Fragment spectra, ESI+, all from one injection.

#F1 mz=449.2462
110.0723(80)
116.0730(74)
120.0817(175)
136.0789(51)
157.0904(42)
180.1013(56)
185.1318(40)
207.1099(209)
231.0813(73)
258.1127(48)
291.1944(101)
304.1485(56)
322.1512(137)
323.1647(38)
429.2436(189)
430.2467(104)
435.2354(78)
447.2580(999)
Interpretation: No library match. No formula scored well. Losses from the precursor: HF to 429.2436. Fragments with one fitting formula: 120.0817 C8H10N+. Commonly read as 120.0817 (phenylalanine immonium), though other structures fit. Retention 3.4 min.

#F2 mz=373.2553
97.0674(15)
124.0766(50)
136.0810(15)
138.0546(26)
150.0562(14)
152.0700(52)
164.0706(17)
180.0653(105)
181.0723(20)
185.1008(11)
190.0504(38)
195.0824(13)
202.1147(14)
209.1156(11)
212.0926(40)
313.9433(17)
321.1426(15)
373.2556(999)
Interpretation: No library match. No formula scored well. Fragments with one fitting formula: 124.0766 C7H10NO+. Retention 3.7 min.

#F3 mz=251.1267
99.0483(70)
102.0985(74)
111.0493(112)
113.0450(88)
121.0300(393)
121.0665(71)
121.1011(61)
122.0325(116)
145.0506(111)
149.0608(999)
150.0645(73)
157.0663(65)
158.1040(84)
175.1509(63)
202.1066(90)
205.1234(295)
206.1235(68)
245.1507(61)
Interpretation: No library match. No formula scored well. Losses from the precursor: CH2O2 to 205.1234. Fragments with one fitting formula: 121.1011 C9H13+. Retention 4.5 min.

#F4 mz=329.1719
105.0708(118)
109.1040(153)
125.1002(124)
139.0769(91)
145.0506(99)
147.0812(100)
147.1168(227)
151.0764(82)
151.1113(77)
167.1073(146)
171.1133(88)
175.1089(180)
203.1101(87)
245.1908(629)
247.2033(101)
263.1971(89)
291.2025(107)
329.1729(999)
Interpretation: Tentative composition C18H26NaO4+. Retention 5.2 min.

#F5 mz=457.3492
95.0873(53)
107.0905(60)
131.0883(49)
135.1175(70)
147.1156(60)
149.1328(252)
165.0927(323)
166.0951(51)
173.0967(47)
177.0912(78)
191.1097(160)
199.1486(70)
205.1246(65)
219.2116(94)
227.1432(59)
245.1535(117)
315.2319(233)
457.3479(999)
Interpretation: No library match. No formula scored well. Fragments with one fitting formula: 165.0927 C10H13O2+, 149.1328 C11H17+, 135.1175 C10H15+. Retention 7.4 min.

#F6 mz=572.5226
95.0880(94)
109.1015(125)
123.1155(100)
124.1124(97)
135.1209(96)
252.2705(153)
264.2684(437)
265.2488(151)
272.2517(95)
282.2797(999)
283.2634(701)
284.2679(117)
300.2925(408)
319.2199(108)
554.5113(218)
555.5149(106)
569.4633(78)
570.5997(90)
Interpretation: Assigned ions: 300.2925 C18H38NO2+, 283.2634 C18H35O2+, 282.2797 C18H36NO+, 264.2684 C18H34N+. Tentatively the lipid Cer 34:0;O4 (C34H69NO5, [M+H]+). Retention 9.2 min.

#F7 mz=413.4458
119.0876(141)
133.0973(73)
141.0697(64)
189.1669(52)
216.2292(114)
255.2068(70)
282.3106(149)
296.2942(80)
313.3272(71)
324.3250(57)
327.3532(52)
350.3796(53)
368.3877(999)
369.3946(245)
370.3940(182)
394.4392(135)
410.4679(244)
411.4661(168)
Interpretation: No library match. Candidate ion formulas, none certain: C26H57N2O+, score 0.11. Losses from the precursor: C2H7N to 368.3877. Fragments with one fitting formula: 141.0697 C11H9+, 133.0973 C5H13N2O2+. Retention 9.7 min.

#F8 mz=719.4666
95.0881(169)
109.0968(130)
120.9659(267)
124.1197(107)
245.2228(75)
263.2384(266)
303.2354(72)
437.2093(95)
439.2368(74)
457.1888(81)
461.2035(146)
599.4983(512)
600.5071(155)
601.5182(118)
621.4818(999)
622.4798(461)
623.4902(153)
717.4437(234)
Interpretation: Tentative composition C41H68O8P+. Retention 11.6 min.

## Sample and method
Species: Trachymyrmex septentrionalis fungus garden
Mass spectrometer: maXis
This injection: material: fungus garden; method: C18 reversed phase, ESI positive, maXis Q-TOF; extract: dichloromethane:methanol 2:1
Title: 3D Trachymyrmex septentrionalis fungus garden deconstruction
